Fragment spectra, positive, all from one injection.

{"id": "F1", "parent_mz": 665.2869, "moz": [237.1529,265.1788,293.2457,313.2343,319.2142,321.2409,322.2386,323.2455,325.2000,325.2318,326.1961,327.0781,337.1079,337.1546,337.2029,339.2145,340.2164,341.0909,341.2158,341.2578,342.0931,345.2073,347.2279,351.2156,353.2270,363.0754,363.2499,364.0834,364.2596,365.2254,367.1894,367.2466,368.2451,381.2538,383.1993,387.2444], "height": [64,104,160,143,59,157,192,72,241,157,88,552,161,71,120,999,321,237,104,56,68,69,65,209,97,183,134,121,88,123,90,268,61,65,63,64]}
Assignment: Unknown. Elutes at 152 s.

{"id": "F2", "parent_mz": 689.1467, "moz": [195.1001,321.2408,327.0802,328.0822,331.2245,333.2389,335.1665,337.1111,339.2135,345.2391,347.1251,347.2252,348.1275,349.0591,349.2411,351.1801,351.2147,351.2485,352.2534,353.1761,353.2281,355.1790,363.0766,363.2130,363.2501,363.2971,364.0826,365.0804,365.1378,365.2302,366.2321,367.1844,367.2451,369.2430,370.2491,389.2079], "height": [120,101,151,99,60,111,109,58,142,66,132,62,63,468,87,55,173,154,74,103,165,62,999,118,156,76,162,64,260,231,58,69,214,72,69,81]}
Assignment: Formula candidates: C22H35N4O17P2+, score 0.34. Elutes at 154 s.

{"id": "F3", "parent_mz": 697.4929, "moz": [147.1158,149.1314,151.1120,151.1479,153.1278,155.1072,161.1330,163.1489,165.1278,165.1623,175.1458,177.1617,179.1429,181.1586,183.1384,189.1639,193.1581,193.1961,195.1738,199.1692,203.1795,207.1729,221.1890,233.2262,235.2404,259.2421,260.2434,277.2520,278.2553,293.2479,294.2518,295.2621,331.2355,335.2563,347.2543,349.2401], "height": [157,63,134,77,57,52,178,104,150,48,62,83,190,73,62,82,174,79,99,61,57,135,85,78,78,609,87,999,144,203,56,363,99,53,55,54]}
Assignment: Fragments with one fitting formula: 165.1278 C11H17O+, 153.1278 C10H17O+, 151.1479 C11H19+, 151.1120 C10H15O+, 147.1158 C11H15+. Elutes at 227 s.

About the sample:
Acquired on: maXis
Preparation in this study: Chemically synthesized acyl ester mixtures; LC-MS/MS on Bruker maXis HD Q-ToF, Kinetex polar C18 column, water/acetonitrile with 0.1% formic acid gradient, positive mode.
Run type: standard
Material: synthetic acyl ester mixture with fatty acid C19:1
Method: LC-MS/MS, maXis Q-ToF, positive mode
Title: Synthetic mixtures of acyl esters
